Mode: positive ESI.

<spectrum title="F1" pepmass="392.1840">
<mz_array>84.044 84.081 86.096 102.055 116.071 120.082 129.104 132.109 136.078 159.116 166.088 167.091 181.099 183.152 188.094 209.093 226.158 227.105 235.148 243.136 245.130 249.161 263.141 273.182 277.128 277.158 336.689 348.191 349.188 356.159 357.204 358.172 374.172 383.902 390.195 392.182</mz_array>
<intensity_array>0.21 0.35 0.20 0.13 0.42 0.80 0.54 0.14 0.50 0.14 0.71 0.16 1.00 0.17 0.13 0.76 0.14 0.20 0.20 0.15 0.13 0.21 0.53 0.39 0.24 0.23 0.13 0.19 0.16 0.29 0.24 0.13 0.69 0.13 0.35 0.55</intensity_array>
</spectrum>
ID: Ion C19H26N3O6+, likely [M+H]+ of C19H25N3O6; structure open. Estimated probability 0.79. RT 163 s.
Peaks:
- 84.044 C4H6NO+
- 84.081 C5H10N+
- 86.096 C5H12N+
- 102.055 C4H8NO2+
- 116.071 C5H10NO2+
- 120.082 C8H10N+
- 129.104 C6H13N2O+
- 136.078 C8H10NO+
- 159.116 C7H15N2O2+
- 166.088 C9H12NO2+
- 181.099 C9H13N2O2+
- 183.152 C10H19N2O+
- 188.094 C8H14NO4+
- 209.093 C10H13N2O3+
- 227.105 C10H15N2O4+
- 243.136 C11H19N2O4+
- 245.130 C14H17N2O2+
- 249.161 C14H21N2O2+
- 263.141 C14H19N2O3+
- 277.158 C15H21N2O3+
- 348.191 C18H26N3O4+ loss of CO2
- 356.159 C19H22N3O4+ loss of 2 H2O
- 374.172 C19H24N3O5+ loss of H2O
- 392.182 precursor

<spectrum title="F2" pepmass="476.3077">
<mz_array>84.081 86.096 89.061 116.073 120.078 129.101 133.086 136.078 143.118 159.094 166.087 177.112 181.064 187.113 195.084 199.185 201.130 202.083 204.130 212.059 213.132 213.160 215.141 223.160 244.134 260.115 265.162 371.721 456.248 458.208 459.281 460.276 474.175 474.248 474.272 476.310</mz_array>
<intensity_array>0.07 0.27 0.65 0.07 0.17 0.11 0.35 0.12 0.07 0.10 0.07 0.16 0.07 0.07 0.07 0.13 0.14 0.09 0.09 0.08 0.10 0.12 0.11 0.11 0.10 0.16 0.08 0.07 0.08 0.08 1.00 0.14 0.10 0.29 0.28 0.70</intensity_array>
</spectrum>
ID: Best ion formula, uncertain: C20H46NO11+. Estimated probability 0.58. RT 163 s.
Peaks:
- 89.061 C4H9O2+
- 133.086 C6H13O3+
- 166.087 C9H12NO2+
- 177.112 C8H17O4+
- 181.064 C13H9O+
- 187.113 C13H15O+
- 195.084 C14H11O+
- 201.130 C14H17O+
- 244.134 C15H18NO2+
- 260.115 C11H18NO6+
- 459.281 C20H43O11+ loss of NH3
- 460.276 C19H42NO11+ loss of CH4
- 476.310 precursor

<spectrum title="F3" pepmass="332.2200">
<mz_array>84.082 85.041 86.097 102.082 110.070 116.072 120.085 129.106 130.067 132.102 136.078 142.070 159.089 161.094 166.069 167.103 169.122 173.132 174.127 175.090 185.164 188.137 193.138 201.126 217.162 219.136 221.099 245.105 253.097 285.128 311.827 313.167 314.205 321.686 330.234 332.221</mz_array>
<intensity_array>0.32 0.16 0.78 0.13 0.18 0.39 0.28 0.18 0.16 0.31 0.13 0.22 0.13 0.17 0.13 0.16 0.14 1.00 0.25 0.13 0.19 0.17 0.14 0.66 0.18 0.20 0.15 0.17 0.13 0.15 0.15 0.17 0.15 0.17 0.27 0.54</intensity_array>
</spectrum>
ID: Best ion formula, uncertain: C15H30N3O5+. Estimated probability 0.56. RT 165 s.
Peaks:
- 84.082 C5H10N+
- 85.041 C3H5N2O+
- 86.097 C5H12N+
- 110.070 C5H8N3+
- 116.072 C5H10NO2+
- 130.067 C9H8N+
- 132.102 C6H14NO2+
- 136.078 C8H10NO+
- 161.094 C6H13N2O3+
- 167.103 C5H15N2O4+
- 173.132 C13H17+
- 174.127 C12H16N+
- 185.164 C10H21N2O+
- 219.136 C9H19N2O4+
- 314.205 C15H28N3O4+ loss of H2O
- 332.221 precursor
Ranked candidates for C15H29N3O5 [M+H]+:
- Ser-Ile-Ile, CCC(C)C(NC(=O)C(NC(=O)C(N)CO)C(C)CC)C(=O)O, p=0.14
- Ser-Ile-Leu, CCC(C)C(NC(=O)C(N)CO)C(=O)NC(CC(C)C)C(=O)O, p=0.08
- Ser-Leu-Leu, CC(C)CC(NC(=O)C(CC(C)C)NC(=O)C(N)CO)C(=O)O, p=0.07
- Ser-Leu-Ile, CCC(C)C(NC(=O)C(CC(C)C)NC(=O)C(N)CO)C(=O)O, p=0.07
- Ile-Ser-Ile, CCC(C)C(N)C(=O)NC(CO)C(=O)NC(C(=O)O)C(C)CC, p=0.04
- something else, p=0.60

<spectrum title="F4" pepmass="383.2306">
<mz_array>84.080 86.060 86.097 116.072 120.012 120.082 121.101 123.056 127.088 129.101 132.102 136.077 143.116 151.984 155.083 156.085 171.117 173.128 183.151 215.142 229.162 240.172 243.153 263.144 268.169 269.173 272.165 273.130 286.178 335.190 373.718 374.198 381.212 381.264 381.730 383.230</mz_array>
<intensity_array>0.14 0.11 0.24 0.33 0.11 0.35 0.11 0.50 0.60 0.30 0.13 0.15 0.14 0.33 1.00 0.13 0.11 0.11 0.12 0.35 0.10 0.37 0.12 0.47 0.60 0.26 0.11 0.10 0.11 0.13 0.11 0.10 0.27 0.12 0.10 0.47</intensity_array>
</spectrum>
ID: Ion C18H31N4O5+, likely [M+H]+ of C18H30N4O5; structure open. Estimated probability 0.89. RT 163 s.
Peaks:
- 84.080 C5H10N+
- 86.060 C4H8NO+
- 86.097 C5H12N+
- 116.072 C5H10NO2+
- 120.082 C8H10N+
- 121.101 C9H13+
- 123.056 C6H7N2O+
- 127.088 C6H11N2O+
- 132.102 C6H14NO2+
- 136.077 C8H10NO+
- 155.083 C7H11N2O2+
- 171.117 C13H15+
- 173.128 C8H17N2O2+
- 183.151 C10H19N2O+
- 229.162 C16H21O+
- 240.172 C12H22N3O2+
- 243.153 C15H19N2O+
- 286.178 C13H24N3O4+ loss of C5H7NO
- 383.230 precursor

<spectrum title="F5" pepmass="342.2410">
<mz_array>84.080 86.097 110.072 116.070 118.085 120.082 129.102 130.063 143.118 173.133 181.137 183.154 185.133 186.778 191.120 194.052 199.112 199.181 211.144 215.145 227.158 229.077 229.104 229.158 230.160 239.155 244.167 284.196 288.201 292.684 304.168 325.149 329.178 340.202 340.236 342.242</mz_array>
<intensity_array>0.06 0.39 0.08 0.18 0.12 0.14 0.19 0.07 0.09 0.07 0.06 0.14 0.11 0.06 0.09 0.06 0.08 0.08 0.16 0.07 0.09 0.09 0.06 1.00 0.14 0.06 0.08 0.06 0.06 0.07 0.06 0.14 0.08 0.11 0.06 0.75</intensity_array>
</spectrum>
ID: [M+H]+ of C17H31N3O4; a weak lead is diprotin A, CCC(C)C(N)C(=O)N1CCCC1C(=O)NC(C(=O)O)C(C)CC or something close to it. Estimated probability 0.58. RT 162 s.
Peaks:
- 84.080 C5H10N+
- 86.097 C5H12N+
- 110.072 C5H8N3+
- 116.070 C5H10NO2+
- 120.082 C8H10N+
- 129.102 C6H13N2O+
- 130.063 C4H8N3O2+
- 143.118 C7H15N2O+
- 173.133 C13H17+
- 185.133 C14H17+
- 199.112 C14H15O+
- 199.181 C11H23N2O+
- 211.144 C11H19N2O2+
- 215.145 C15H19O+
- 227.158 C15H19N2+
- 239.155 C16H19N2+
- 244.167 C11H22N3O3+ loss of C6H10O
- 284.196 C14H26N3O3+ loss of C3H6O
- 342.242 precursor
Ranked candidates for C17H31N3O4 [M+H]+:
- diprotin A, CCC(C)C(N)C(=O)N1CCCC1C(=O)NC(C(=O)O)C(C)CC, p=0.32
- Ile-Ile-Pro, CCC(C)C(N)C(=O)NC(C(=O)N1CCCC1C(=O)O)C(C)CC, p=0.07
- Leu-Ile-Pro, CCC(C)C(NC(=O)C(N)CC(C)C)C(=O)N1CCCC1C(=O)O, p=0.06
- Leu-Pro-Ile, CCC(C)C(NC(=O)C1CCCN1C(=O)C(N)CC(C)C)C(=O)O, p=0.05
- Ile-Leu-Pro, CCC(C)C(N)C(=O)NC(CC(C)C)C(=O)N1CCCC1C(=O)O, p=0.04
- something else, p=0.46

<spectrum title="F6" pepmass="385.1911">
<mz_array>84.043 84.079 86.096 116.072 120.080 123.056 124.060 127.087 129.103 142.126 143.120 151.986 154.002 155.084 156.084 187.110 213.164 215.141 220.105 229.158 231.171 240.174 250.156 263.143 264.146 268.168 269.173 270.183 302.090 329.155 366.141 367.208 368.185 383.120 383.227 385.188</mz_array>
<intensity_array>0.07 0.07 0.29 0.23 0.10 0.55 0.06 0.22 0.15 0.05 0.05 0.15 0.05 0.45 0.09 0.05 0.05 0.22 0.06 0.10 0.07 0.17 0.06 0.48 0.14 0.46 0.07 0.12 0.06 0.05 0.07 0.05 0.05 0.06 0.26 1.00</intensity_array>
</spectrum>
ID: Small ions: 116.072 C5H10NO2+, 86.096 C5H12N+. No formula scored well. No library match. RT 164 s.

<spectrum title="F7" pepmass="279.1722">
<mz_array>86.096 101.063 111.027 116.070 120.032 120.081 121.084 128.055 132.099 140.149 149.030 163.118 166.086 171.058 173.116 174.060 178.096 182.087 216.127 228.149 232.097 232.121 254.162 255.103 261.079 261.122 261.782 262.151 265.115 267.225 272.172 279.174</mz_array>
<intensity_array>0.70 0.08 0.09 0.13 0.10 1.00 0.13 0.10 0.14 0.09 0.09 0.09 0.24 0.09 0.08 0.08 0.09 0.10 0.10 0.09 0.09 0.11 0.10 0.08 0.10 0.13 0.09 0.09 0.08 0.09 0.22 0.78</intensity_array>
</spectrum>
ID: [M+H]+ of C15H22N2O3; a weak lead is H-Leu-Phe-OH, CC(C)CC(N)C(=O)NC(Cc1ccccc1)C(=O)O or something close to it. Estimated probability 0.58. RT 165 s.
Peaks:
- 86.096 C5H12N+
- 116.070 C5H10NO2+
- 120.081 C8H10N+
- 166.086 C9H12NO2+
- 279.174 precursor
Ranked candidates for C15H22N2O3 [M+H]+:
- H-Leu-Phe-OH, CC(C)CC(N)C(=O)NC(Cc1ccccc1)C(=O)O, p=0.17
- H-Ile-Phe, CCC(C)C(N)C(=O)NC(Cc1ccccc1)C(=O)O, p=0.04
- something else, p=0.79

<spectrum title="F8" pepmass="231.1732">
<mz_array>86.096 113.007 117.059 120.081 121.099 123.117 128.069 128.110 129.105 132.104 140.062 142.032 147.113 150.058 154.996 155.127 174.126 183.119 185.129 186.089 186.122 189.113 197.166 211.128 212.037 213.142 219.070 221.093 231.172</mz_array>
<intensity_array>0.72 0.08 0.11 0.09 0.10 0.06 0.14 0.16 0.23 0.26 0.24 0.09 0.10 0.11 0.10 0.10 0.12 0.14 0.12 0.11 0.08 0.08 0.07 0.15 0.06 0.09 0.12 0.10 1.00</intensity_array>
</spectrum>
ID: Best ion formula, uncertain: C11H23N2O3+. This scan alone may not settle the call. RT 160 s.

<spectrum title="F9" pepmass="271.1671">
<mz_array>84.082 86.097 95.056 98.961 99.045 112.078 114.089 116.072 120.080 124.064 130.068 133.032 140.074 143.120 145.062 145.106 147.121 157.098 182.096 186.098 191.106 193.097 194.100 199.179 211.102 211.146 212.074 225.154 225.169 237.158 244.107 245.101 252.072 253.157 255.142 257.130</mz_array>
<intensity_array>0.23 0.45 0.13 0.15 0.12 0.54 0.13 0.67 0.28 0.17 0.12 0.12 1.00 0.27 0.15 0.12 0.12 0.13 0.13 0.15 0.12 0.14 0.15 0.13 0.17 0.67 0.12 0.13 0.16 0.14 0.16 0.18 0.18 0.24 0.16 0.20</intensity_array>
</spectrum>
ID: Ion C13H23N2O4+, likely [M+H]+ of C13H22N2O4; structure open. This scan alone may not settle the call. Estimated probability 0.75. RT 164 s.
Peaks:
- 84.082 C5H10N+
- 86.097 C5H12N+
- 99.045 C5H7O2+
- 112.078 C6H10NO+
- 116.072 C5H10NO2+
- 143.120 C7H15N2O+
- 145.062 C5H9N2O3+
- 157.098 C7H13N2O2+
- 182.096 C13H12N+ loss of H11NO4
- 191.106 C12H15O2+ loss of CH8N2O2
- 193.097 C10H13N2O2+ loss of C3H10O2
- 199.179 C11H23N2O+ loss of C2O3
- 211.146 C11H19N2O2+ loss of C2H4O2
- 253.157 C13H21N2O3+ loss of H2O

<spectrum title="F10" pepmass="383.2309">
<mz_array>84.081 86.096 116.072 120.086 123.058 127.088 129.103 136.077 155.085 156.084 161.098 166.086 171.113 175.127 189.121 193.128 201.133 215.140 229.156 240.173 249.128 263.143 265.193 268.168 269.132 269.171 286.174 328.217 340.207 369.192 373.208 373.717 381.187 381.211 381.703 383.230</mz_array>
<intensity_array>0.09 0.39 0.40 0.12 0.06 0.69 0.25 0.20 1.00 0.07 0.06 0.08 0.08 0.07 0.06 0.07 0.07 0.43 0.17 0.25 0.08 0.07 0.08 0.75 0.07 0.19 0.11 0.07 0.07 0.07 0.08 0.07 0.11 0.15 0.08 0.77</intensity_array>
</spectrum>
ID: Ion C18H31N4O5+, likely [M+H]+ of C18H30N4O5; structure open. Estimated probability 0.81. RT 161 s.
Peaks:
- 84.081 C5H10N+
- 86.096 C5H12N+
- 116.072 C5H10NO2+
- 127.088 C6H11N2O+
- 129.103 C6H13N2O+
- 136.077 C8H10NO+
- 155.085 C12H11+
- 161.098 C11H13O+
- 171.113 C8H15N2O2+
- 201.133 C8H17N4O2+
- 215.140 C10H19N2O3+
- 229.156 C11H21N2O3+
- 240.173 C12H22N3O2+
- 265.193 C15H25N2O2+
- 268.168 C13H22N3O3+
- 269.132 C16H17N2O2+
- 328.217 C17H30NO5+ loss of CHN3
- 383.230 precursor

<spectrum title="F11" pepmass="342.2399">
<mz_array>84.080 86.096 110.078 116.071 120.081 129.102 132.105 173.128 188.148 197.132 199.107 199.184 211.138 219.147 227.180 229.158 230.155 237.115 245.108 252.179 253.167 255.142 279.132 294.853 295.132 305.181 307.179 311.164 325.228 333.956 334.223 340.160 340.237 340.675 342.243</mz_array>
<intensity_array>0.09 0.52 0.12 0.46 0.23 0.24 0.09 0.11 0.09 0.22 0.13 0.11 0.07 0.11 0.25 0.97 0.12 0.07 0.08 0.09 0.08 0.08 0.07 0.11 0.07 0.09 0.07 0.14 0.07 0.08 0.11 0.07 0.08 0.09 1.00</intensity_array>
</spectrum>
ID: Ion C17H32N3O4+, likely [M+H]+ of C17H31N3O4; structure open. This scan alone may not settle the call. Estimated probability 0.92. RT 164 s.
Peaks:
- 84.080 C5H10N+
- 86.096 C5H12N+
- 116.071 C5H10NO2+
- 120.081 C8H10N+
- 129.102 C6H13N2O+
- 173.128 C8H17N2O2+
- 197.132 C15H17+
- 199.107 C9H15N2O3+
- 230.155 C15H20NO+
- 342.243 precursor
Ranked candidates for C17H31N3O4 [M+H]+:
- diprotin A, CCC(C)C(N)C(=O)N1CCCC1C(=O)NC(C(=O)O)C(C)CC, p=0.07
- Ile-Ile-Pro, CCC(C)C(N)C(=O)NC(C(=O)N1CCCC1C(=O)O)C(C)CC, p=0.04
- something else, p=0.89

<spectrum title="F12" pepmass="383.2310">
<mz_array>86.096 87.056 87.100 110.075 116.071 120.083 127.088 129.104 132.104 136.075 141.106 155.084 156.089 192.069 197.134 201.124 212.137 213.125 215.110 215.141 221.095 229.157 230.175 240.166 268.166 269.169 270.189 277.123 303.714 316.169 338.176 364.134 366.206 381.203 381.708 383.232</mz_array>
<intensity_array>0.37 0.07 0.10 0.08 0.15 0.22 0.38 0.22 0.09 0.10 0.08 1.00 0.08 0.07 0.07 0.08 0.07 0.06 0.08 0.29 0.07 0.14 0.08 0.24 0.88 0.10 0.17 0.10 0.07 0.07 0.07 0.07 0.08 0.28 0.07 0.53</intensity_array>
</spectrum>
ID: Ion C18H31N4O5+, likely [M+H]+ of C18H30N4O5; structure open. Estimated probability 0.80. RT 160 s.
Peaks:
- 86.096 C5H12N+
- 87.056 C3H7N2O+
- 116.071 C5H10NO2+
- 120.083 C8H10N+
- 127.088 C6H11N2O+
- 129.104 C6H13N2O+
- 132.104 C6H14NO2+
- 136.075 C8H10NO+
- 155.084 C7H11N2O2+
- 197.134 C15H17+
- 201.124 C9H17N2O3+
- 213.125 C10H17N2O3+
- 215.141 C10H19N2O3+
- 229.157 C11H21N2O3+
- 230.175 C12H24NO3+
- 268.166 C13H22N3O3+
- 316.169 C17H22N3O3+ loss of CH9NO2
- 338.176 C16H24N3O5+ loss of C2H7N
- 366.206 C18H28N3O5+ loss of NH3
- 383.232 precursor

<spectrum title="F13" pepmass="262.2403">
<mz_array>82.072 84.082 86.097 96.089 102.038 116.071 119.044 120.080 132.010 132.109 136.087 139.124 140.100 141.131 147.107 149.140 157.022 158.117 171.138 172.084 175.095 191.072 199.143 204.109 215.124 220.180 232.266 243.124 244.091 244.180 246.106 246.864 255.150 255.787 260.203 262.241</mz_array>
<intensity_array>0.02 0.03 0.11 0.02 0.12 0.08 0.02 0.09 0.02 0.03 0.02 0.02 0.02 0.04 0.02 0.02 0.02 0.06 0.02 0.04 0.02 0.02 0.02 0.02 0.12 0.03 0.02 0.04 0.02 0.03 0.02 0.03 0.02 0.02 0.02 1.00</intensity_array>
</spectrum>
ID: Small ions: 86.097 C5H12N+. No formula scored well. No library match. RT 159 s.

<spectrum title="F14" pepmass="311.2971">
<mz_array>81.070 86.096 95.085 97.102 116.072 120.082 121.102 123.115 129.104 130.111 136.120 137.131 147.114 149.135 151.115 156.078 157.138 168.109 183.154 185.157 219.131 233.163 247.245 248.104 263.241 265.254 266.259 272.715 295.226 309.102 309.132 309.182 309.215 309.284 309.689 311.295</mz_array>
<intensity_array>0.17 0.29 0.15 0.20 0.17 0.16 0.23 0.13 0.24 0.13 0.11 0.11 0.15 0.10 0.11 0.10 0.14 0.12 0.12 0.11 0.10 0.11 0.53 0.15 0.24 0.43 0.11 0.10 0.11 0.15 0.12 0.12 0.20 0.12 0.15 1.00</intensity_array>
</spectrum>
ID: Precursor loses C2H6O to 265.254. Small ions: 97.102 C7H13+, 86.096 C5H12N+. No formula scored well. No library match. RT 162 s.

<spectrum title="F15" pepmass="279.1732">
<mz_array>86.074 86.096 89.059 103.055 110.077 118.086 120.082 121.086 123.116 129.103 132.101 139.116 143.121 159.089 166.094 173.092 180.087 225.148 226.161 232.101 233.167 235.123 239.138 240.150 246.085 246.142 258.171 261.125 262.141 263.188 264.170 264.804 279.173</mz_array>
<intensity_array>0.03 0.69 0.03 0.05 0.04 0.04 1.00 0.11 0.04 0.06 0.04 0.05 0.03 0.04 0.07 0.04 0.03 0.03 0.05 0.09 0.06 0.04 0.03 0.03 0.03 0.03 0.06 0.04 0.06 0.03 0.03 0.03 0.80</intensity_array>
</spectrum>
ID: [M+H]+ of C15H22N2O3; a weak lead is H-Phe-Leu-OH, CC(C)CC(NC(=O)C(N)Cc1ccccc1)C(=O)O or something close to it. Class: Carboxylic acids and derivatives. Estimated probability 0.52. RT 163 s.
Peaks:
- 86.096 C5H12N+
- 103.055 C8H7+
- 118.086 C5H12NO2+
- 120.082 C8H10N+
- 123.116 C9H15+
- 129.103 C6H13N2O+
- 173.092 C7H13N2O3+
- 233.167 C14H21N2O+ loss of CH2O2
- 279.173 precursor

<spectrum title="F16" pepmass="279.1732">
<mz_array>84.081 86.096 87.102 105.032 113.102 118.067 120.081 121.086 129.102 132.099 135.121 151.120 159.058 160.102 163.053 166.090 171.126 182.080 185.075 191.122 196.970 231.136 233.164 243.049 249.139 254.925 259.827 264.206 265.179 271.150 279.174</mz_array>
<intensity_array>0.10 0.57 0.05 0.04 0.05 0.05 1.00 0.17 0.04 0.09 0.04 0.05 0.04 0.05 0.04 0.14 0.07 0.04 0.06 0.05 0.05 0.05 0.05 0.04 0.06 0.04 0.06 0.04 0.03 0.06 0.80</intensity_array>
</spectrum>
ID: [M+H]+ of C15H22N2O3; a weak lead is H-Phe-Leu-OH, CC(C)CC(NC(=O)C(N)Cc1ccccc1)C(=O)O or something close to it. Estimated probability 0.52. RT 164 s.
Peaks:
- 84.081 C5H10N+
- 86.096 C5H12N+
- 118.067 C8H8N+
- 120.081 C8H10N+
- 129.102 C6H13N2O+
- 182.080 C9H12NO3+ loss of C6H11N
- 233.164 C14H21N2O+ loss of CH2O2
- 279.174 precursor

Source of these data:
Organism or sample type: Mus musculus
Acquired on: maXis
Preparation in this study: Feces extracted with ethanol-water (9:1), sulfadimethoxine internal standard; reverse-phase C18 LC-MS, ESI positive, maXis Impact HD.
Sample: extract: ethanol-water (9:1); time: 11 months; health: NASH, HCC, CD8KO; treatment: high-fat diet; genotype: Cd8a knockout; strain: C57Bl/6; method: reverse phase C18, ESI positive, maXis Impact HD; material: feces; antibiotics: none
Project: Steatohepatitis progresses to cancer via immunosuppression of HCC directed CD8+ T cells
